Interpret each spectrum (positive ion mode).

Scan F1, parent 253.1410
Vs (>50%):
253.1411 [precursor]
S (15-50%):
123.0421 [C5H8NaO2+],224.9397,181.0843 [C8H14NaO3+]
M (4-15%):
195.0998 [C9H16NaO3+],87.1066,165.0885 [C8H14NaO2+],193.0844 [C9H14NaO3+],206.9291,84.9603,123.0808 [C8H11O+],179.0684 [C8H12NaO3+],163.2027
What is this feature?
Ion formula probably C12H22NaO4+. Confidence 0.79.

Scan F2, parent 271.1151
Vs (>50%):
271.1156 [precursor],197.0789 [C8H14NaO4+],123.0419 [C5H8NaO2+]
S (15-50%):
186.2219,137.0575 [C6H10NaO2+],260.9334,84.9604,57.0708 [C4H9+],165.0335,239.0889 [C10H16NaO5+],91.8712
M (4-15%):
227.8129,189.8967,138.9341,60.9225,60.0710,72.9315
Best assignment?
Ion formula probably C11H20NaO6+. This spectrum alone may not be enough to confirm it. Confidence 0.62.

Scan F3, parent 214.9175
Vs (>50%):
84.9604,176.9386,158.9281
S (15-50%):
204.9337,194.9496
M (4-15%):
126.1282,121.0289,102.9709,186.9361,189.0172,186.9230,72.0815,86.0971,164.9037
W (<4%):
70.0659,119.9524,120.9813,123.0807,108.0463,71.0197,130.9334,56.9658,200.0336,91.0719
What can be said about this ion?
Likely inorganic or metal-containing ion. Confidence 0.80.

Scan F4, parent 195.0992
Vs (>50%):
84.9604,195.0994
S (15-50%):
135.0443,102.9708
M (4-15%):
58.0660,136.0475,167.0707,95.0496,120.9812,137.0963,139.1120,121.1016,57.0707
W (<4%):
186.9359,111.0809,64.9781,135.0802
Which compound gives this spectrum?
No confident formula. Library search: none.

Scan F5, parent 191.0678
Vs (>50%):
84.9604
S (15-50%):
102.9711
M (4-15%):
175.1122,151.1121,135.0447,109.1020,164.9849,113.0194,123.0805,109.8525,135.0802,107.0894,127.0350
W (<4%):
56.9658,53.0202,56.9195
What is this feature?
No confident formula. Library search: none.

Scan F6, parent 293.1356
Vs (>50%):
293.1363 [precursor]
M (4-15%):
235.0949 [C11H16NaO4+],275.1271 [C14H20NaO4+],123.0423 [C5H8NaO2+],81.0707 [C6H9+],110.0193,110.9381
W (<4%):
91.9212,51.0747,53.9514
What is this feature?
Ion formula probably C14H22NaO5+. Confidence 0.68.

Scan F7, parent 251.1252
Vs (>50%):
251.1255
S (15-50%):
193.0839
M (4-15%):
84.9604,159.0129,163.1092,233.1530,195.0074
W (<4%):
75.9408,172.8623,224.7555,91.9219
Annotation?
Ion formula probably C12H20NaO4+.

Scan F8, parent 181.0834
Vs (>50%):
123.0420 [C5H8NaO2+],181.0838 [precursor]
M (4-15%):
84.9604,159.0132,123.0808 [C8H11O+],135.0808
What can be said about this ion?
Ion formula probably C8H14NaO3+. Confidence 0.87.
Candidates for C8H14O3 [M+Na]+, with the chance of each: 1-hydroxypropyl 2-methylbut-2-enoate, CC=C(C)C(=O)OC(O)CC, p=27%; 4-hydroxy-4-methylheptane-2,6-dione, CC(=O)CC(C)(O)CC(C)=O, p=9%; 1-hydroxypropyl 3-methylbut-2-enoate, CCC(O)OC(=O)C=C(C)C, p=7%; 6-hydroxy-6-methylheptane-2,4-dione, CC(=O)CC(=O)CC(C)(C)O, p=6%; none of these, p=51%

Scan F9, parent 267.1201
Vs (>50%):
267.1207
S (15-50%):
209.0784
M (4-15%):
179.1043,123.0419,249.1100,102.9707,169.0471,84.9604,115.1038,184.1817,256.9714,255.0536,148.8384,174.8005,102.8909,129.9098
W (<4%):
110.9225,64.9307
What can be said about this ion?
Losses from the precursor: H2O to 249.1100. No confident formula. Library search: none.

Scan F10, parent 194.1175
Vs (>50%):
194.1179 [precursor]
S (15-50%):
135.0443 [C8H7O2+],84.9604,58.0660 [C3H8N+]
M (4-15%):
102.9708
W (<4%):
120.9812,107.0497
What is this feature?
[M]+ of C11H16NO2; best candidate, uncertain: (4-carboxyphenyl)methyl-trimethylazanium, C[N+](C)(C)Cc1ccc(C(=O)O)cc1. Confidence 0.53.
Candidates for C11H16NO2 [M]+, with the chance of each: (4-carboxyphenyl)methyl-trimethylazanium, C[N+](C)(C)Cc1ccc(C(=O)O)cc1, p=53%; (3-carboxyphenyl)methyl-trimethylazanium, C[N+](C)(C)Cc1cccc(C(=O)O)c1, p=5%; none of these, p=42%

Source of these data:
Acquired on: Q Exactive
Preparation in this study: Chemical standards in a 96-well plate, analysed by LC-MS/MS on a Q Exactive, positive mode (p).
Study design: A plate of chemical standards run on a Q Exactive to build reference MS/MS spectra for the GNPS library using the MSMS-Chooser workflow. Each well holds a different standard, so there is no experimental comparison.
Method: Q Exactive, positive mode, LC-MS/MS
Run type: standard
Dataset: MSMS-Chooser - GNPS00006
